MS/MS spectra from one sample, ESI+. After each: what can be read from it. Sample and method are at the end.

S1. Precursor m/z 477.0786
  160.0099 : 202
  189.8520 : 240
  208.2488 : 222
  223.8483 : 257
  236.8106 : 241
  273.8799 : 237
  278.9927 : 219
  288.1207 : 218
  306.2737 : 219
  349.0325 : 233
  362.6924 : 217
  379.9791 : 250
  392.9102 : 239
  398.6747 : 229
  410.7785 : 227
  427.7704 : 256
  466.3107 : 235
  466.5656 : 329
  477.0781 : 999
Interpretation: Likely inorganic or metal-containing ion. (p = 0.65).

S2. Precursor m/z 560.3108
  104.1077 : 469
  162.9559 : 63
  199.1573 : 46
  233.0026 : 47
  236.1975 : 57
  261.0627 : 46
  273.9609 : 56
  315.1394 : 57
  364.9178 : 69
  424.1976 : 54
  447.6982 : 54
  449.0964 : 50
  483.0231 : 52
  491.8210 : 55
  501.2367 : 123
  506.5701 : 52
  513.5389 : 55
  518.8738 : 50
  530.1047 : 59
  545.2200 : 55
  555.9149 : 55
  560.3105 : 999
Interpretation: Probably LPC 18:1, C26H52NO7P, as [M+K]+.

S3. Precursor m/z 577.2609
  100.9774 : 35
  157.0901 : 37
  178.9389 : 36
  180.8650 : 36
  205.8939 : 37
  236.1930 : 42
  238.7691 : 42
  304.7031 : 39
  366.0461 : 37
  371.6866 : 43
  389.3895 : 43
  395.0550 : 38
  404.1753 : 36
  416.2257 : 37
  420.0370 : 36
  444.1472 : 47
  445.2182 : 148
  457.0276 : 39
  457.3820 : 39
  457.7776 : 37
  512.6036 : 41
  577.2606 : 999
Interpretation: Tentative composition C28H42NaO11+.

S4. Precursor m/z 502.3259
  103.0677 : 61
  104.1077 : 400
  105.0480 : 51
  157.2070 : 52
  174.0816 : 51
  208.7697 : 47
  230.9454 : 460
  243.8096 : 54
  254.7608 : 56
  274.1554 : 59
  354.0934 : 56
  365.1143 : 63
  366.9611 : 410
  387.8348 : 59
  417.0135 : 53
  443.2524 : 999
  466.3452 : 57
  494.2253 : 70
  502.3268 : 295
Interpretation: Probably LPC O-16:1, C24H50NO6P, as [M+Na]+. (p = 0.74).
Peak formulas, by exact mass: 104.1077: C5H14NO+ | 443.2524: C21H41NaO6P+ (loss of C3H9N) | 502.3268: C24H50NNaO6P+ precursor

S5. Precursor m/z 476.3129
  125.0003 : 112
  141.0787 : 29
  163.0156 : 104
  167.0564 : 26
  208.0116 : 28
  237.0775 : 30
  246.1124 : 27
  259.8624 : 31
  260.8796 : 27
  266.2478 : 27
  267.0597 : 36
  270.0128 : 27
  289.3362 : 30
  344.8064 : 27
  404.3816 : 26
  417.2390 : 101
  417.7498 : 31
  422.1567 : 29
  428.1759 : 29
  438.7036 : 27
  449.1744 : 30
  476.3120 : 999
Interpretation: Precursor loses C3H9N to 417.2390. Low-mass fragments fit 167.0564 C6H7N4O2+. Ranked ion formulas (unconfirmed): C24H47NO6P+, score 0.16. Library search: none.

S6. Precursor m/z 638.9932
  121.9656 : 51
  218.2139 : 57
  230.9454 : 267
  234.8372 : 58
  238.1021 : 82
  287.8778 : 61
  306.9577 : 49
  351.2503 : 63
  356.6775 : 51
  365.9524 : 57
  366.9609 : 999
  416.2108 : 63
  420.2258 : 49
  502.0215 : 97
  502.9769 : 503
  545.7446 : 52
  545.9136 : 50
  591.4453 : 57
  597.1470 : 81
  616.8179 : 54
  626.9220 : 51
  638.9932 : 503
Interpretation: Likely inorganic or metal-containing ion. (p = 0.65).

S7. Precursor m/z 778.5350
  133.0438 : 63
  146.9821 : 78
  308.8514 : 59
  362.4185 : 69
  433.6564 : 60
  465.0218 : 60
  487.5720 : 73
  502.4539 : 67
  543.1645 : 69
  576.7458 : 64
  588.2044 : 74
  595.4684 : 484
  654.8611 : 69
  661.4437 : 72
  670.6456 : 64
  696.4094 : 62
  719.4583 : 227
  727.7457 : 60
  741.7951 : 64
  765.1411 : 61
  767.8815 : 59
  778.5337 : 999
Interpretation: Probably PC 34:3, C42H78NO8P, as [M+Na]+.

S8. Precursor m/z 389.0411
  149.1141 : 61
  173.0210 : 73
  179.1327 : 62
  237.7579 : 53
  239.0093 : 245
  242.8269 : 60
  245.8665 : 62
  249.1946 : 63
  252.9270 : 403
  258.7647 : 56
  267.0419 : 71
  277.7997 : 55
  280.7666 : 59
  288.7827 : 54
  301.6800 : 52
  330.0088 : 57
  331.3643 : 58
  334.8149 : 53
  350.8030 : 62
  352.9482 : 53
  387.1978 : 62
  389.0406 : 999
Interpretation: Likely inorganic or metal-containing ion. (p = 0.65).

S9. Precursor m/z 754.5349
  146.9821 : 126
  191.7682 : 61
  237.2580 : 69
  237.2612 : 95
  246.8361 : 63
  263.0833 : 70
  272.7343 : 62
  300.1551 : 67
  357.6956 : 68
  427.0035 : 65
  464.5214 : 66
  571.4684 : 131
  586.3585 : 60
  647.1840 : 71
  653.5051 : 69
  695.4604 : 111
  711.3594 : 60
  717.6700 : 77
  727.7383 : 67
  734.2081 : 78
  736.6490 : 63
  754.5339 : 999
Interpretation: A weak lead: PC 32:1, C40H78NO8P, [M+Na]+.

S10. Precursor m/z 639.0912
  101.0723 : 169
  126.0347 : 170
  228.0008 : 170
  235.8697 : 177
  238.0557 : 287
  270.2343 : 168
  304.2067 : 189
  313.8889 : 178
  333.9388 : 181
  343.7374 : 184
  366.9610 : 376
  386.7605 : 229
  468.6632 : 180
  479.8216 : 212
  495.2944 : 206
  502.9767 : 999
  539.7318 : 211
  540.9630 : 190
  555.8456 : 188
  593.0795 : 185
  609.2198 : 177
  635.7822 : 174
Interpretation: Likely inorganic or metal-containing ion. (p = 0.65).

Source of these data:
Organism or sample type: Bathymodiolus puteoserpentis
Preparation in this study: Cryosections of mussel gill tissue, DHB matrix, AP-MALDI imaging in positive mode with MS/MS at different collision energies on a high-resolution Orbitrap instrument.
This injection: method: AP-MALDI imaging, DHB matrix, positive mode
Dataset: MetaboLights MTBLS805 - GNPS Spatial metabolomics of in situ, host-microbe interactions (On-tissue MALDI imaging MS/MS assay)
Keywords: GNPS Metabolomics MetaboLights
MassIVE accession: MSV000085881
